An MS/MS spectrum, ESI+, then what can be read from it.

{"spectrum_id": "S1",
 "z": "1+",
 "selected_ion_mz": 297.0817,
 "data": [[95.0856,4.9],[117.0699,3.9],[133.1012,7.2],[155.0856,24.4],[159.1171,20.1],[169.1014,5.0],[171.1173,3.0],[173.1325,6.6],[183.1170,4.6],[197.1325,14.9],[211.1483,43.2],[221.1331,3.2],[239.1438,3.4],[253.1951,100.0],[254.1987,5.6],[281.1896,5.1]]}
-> Reads as metal adduct ion. This scan alone may not settle the call. Estimated probability 0.71. tR 5.9 min.

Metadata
Organism or sample type: Rattus norvegicus
Mass spectrometer: Q Exactive
Preparation in this study: Fecal extracts analysed by reversed-phase C18 LC-MS/MS on a Q Exactive in positive mode.
This injection: treatment: control diet; material: feces; setting: chronic disruption of rhythms
Study: ONR Primary - Rat - fecal
